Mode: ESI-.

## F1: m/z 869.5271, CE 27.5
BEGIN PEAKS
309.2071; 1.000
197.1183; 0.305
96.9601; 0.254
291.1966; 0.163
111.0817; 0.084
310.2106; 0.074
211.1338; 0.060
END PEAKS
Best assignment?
Ion formula probably C46H77O15-.
Peaks: 309.2071 C18H29O4-; 291.1966 C18H27O3-; 211.1338 C12H19O3-; 197.1183 C11H17O3-; 111.0817 C7H11O-

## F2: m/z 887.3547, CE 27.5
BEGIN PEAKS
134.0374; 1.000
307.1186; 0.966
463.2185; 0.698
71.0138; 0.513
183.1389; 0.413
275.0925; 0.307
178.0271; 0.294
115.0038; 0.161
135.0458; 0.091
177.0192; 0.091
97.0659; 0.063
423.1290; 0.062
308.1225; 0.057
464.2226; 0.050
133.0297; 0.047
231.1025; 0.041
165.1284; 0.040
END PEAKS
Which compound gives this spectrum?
Small ions: 115.0038 C4H3O4-, 97.0659 C6H9O-, 71.0138 C3H3O2-. Formula: undetermined. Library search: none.

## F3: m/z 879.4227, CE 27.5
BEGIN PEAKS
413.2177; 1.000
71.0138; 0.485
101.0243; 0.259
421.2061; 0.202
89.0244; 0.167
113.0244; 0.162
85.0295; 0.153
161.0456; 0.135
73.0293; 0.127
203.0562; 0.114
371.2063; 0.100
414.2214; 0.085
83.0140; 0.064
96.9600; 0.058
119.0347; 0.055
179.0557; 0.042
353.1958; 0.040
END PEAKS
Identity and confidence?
Small ions: 113.0244 C5H5O3-, 101.0243 C4H5O3-, 89.0244 C3H5O3-, 85.0295 C4H5O2-, 83.0140 C4H3O2-, 73.0293 C3H5O2-, 71.0138 C3H3O2-. Formula: undetermined. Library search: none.

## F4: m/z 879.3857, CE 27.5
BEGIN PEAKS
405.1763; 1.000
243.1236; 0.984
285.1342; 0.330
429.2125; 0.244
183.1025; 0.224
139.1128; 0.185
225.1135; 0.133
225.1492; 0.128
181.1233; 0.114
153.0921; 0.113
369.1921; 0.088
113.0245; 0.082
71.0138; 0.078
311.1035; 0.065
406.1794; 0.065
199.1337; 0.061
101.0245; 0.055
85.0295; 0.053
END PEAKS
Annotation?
Small ions: 139.1128 C9H15O-, 113.0245 C5H5O3-, 101.0245 C4H5O3-, 85.0295 C4H5O2-, 71.0138 C3H3O2-. Formula: undetermined. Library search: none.

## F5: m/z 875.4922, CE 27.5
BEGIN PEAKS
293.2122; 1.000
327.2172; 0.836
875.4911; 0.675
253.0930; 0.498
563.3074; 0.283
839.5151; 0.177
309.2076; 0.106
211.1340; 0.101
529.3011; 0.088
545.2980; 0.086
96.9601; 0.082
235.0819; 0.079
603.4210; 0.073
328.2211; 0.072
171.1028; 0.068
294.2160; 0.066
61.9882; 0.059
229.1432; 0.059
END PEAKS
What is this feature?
Ion formula probably C45H76ClO14-.
Peaks: 875.4911 C45H76ClO14- precursor; 603.4210 C37H60ClO4-; 563.3074 C27H47O12-; 545.2980 C27H45O11-; 309.2076 C18H29O4-; 293.2122 C18H29O3-; 253.0930 C9H17O8-; 211.1340 C12H19O3-; 171.1028 C9H15O3-

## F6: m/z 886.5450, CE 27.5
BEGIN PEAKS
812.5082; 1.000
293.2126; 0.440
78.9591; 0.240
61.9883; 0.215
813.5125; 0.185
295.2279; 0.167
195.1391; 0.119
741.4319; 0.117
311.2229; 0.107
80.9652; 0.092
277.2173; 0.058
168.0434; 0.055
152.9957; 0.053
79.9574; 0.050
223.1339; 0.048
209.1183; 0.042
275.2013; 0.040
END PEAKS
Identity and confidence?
Ion formula probably C46H81NO13P-. Likely class: Glycerophospholipids.
Peaks: 812.5082 C43H75NO11P-; 311.2229 C18H31O4-; 295.2279 C18H31O3-; 293.2126 C18H29O3-; 277.2173 C18H29O2-; 223.1339 C13H19O3-; 209.1183 C12H17O3-; 195.1391 C12H19O2-; 168.0434 C4H11NO4P-; 152.9957 C3H6O5P-; 78.9591 O3P-

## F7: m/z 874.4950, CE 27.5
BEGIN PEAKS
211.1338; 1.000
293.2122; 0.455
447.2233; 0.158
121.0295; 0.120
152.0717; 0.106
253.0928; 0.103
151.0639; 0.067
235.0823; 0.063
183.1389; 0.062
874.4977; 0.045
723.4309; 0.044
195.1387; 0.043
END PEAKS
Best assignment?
Small ions: 152.0717 C8H10NO2-, 121.0295 C7H5O2-. Formula: undetermined. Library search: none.

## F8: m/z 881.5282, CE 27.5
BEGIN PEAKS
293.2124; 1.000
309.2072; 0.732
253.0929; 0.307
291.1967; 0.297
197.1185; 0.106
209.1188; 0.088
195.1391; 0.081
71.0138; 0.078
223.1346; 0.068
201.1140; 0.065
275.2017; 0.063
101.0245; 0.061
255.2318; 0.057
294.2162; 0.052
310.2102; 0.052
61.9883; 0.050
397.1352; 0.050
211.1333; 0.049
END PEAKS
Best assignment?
Small ions: 101.0245 C4H5O3-, 71.0138 C3H3O2-. Formula: undetermined. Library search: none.

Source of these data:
Source given for the study: Boehmeria nivea
Instrument: Q Exactive
Project: Reference metabolome of Boehmeria nivea, several tissues, redundant spectra removed
